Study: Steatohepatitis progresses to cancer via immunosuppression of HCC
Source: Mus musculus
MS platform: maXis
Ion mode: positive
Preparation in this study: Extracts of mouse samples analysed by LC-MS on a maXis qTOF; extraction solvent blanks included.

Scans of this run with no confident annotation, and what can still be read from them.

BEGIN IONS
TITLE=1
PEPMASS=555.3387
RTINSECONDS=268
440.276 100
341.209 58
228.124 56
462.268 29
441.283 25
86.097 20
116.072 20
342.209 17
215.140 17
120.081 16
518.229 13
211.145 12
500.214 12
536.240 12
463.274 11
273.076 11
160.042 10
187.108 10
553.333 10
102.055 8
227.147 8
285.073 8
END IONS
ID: Ion C27H47N4O8+, likely [M+H]+ of C27H46N4O8; structure open. (p = 0.90).
Peaks:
86.097 C5H12N+
102.055 C4H8NO2+
120.081 C8H10N+
187.108 C8H15N2O3+
211.145 C11H19N2O2+
215.140 C10H19N2O3+
228.124 C11H18NO4+
285.073 C11H13N2O7+
440.276 C22H38N3O6+ loss of C5H9NO2
462.268 C20H38N4O8+•

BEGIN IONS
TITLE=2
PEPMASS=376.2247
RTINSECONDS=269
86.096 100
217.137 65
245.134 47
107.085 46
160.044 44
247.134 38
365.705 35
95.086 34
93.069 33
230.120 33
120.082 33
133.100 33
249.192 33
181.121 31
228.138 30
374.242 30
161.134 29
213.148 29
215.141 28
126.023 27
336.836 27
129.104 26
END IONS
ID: Small ions: 107.085 C8H11+, 95.086 C7H11+, 86.096 C5H12N+.

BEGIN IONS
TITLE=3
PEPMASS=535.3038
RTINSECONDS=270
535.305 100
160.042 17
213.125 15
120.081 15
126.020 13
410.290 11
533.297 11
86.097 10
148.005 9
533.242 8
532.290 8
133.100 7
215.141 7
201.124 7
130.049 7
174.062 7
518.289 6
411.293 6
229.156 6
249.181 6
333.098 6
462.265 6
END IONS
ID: Tentative composition C25H47N2O8S+. A better scan would help confirm this.

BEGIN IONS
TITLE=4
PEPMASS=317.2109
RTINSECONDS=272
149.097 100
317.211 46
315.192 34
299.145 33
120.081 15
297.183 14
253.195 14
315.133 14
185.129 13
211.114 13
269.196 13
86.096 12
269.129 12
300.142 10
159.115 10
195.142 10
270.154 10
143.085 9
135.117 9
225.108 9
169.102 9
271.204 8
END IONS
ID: Mass differences fit CH2O2 + H2O to 253.195. Small ions: 169.102 C13H13+, 135.117 C10H15+, 86.096 C5H12N+.

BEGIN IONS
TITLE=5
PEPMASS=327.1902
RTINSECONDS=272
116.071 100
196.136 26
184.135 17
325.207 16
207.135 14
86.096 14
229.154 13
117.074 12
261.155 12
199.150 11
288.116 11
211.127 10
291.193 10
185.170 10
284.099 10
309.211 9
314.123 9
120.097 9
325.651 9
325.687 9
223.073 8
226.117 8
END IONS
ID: Tentative composition C16H27N2O5+. A better scan would help confirm this.

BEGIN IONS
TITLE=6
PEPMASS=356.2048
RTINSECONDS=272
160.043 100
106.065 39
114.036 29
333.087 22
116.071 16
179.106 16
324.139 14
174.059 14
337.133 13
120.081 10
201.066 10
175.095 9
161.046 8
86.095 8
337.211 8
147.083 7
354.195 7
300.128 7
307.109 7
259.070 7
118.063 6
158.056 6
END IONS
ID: Small ions: 120.081 C8H10N+, 116.071 C5H10NO2+, 106.065 C7H8N+.

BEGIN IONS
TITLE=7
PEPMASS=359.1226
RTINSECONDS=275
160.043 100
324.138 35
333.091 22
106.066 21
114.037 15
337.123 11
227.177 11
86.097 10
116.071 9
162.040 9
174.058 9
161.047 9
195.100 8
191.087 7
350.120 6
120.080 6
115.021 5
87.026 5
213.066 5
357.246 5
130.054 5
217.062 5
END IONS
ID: Small ions: 116.071 C5H10NO2+, 106.066 C7H8N+, 86.097 C5H12N+.

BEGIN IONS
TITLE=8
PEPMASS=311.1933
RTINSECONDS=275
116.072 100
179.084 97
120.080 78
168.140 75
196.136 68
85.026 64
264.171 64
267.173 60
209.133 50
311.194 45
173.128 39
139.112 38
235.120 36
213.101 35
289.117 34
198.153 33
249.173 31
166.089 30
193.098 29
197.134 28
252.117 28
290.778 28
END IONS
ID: Small ions: 139.112 C9H15O+.

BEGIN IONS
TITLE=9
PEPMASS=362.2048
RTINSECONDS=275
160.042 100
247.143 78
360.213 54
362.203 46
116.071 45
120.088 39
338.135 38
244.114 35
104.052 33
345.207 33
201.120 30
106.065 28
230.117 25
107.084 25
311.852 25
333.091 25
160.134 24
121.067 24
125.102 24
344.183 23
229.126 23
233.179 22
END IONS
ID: Small ions: 160.134 C8H18NO2+, 116.071 C5H10NO2+, 106.065 C7H8N+.

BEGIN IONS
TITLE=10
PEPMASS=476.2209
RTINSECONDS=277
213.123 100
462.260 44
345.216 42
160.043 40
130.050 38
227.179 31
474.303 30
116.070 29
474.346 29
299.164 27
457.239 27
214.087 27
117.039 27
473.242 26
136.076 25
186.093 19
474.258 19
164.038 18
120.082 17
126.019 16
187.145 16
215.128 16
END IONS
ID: Small ions: 136.076 C8H10NO+, 130.050 C5H8NO3+, 126.019 C5H4NO3+.

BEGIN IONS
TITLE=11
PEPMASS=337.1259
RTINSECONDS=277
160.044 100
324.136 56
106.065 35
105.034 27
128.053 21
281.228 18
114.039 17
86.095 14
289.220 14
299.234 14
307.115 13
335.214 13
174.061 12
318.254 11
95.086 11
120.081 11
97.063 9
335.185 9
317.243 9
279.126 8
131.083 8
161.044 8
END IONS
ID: Small ions: 120.081 C8H10N+, 106.065 C7H8N+, 95.086 C7H11+.

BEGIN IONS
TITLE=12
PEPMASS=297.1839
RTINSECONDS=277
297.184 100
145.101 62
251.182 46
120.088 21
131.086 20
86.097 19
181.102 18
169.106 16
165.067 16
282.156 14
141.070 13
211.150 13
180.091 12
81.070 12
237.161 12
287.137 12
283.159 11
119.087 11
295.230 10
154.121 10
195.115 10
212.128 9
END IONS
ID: Small ions: 145.101 C11H13+, 141.070 C11H9+, 131.086 C10H11+, 86.097 C5H12N+, 81.070 C6H9+.

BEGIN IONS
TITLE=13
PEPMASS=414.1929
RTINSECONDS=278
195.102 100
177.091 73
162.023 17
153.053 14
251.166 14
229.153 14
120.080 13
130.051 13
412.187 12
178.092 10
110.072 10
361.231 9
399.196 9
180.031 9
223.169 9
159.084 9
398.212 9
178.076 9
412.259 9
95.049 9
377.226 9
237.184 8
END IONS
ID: Small ions: 130.051 C5H8NO3+, 120.080 C8H10N+, 95.049 C6H7O+.

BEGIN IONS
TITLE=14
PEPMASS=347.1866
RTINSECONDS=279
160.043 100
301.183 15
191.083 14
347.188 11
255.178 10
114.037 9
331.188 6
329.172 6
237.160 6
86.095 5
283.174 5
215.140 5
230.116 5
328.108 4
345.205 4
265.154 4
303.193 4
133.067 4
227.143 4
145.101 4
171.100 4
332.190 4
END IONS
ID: Composition C20H27O5+; not identified further. A better scan would help confirm this. Some main peaks are unassigned, so the spectrum may be mixed.

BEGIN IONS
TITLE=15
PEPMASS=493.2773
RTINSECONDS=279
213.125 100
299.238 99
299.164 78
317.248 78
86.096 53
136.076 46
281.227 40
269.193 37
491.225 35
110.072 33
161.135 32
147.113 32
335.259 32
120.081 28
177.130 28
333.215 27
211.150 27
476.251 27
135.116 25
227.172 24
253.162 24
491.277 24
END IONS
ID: Mass differences fit NH3 to 476.251. Small ions: 147.113 C6H15N2O2+, 135.116 C10H15+, 120.081 C8H10N+.

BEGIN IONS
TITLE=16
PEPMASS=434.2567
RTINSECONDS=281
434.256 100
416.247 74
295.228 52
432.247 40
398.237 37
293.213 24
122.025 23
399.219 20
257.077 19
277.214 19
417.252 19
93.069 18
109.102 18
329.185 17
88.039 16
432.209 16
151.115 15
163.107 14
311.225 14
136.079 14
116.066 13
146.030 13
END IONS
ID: Mass differences fit H2O to 416.247, H2O + NH3 to 399.219, 2 H2O to 398.237. Small ions: 163.107 C6H15N2O3+, 109.102 C8H13+, 88.039 C3H6NO2+.

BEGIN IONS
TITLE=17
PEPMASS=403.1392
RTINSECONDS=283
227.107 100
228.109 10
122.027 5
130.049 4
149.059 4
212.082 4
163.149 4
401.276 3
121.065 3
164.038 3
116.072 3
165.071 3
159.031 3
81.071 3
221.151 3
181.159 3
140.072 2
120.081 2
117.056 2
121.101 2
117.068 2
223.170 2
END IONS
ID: Ion C21H23O8+, likely [M+H]+ of C21H22O8; structure open. A better scan would help confirm this. (p = 0.80).
Peaks:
227.107 C15H15O2+ loss of C6H8O6
Structure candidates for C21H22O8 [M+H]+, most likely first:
COc1cc(C=Cc2ccccc2)cc(OC2OC(C(=O)O)C(O)C(O)C2O)c1 (in silico): 10%
other: 90%

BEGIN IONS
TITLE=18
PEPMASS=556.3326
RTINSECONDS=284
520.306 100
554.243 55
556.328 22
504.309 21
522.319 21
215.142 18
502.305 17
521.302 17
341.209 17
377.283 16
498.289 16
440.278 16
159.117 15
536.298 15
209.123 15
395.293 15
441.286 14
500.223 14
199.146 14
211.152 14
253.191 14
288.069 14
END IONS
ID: Tentative composition C29H50NO7S+. A better scan would help confirm this.

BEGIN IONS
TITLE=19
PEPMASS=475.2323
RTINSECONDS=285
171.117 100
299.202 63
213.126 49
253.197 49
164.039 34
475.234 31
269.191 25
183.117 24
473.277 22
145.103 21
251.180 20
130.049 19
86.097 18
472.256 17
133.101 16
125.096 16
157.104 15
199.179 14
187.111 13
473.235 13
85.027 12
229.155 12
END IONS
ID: Mass differences fit C6H8O6 to 299.202. Small ions: 171.117 C13H15+, 133.101 C10H13+, 86.097 C5H12N+.

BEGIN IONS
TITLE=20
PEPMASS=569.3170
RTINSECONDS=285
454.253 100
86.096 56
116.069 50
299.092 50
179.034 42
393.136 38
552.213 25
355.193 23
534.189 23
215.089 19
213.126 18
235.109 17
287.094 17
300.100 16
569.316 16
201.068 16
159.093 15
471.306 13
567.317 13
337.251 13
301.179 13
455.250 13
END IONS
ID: Small ions: 86.096 C5H12N+.

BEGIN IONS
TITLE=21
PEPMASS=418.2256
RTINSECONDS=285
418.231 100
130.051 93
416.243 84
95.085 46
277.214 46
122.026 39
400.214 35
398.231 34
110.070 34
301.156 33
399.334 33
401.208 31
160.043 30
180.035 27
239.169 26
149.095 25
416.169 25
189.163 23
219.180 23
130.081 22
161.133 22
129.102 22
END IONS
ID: Small ions: 161.133 C12H17+, 95.085 C7H11+.

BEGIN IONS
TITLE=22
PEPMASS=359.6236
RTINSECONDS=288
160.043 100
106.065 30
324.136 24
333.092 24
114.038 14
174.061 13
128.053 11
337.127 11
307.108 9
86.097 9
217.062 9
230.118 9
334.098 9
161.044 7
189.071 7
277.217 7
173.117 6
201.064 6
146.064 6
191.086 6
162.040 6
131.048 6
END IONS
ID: Small ions: 106.065 C7H8N+, 86.097 C5H12N+.
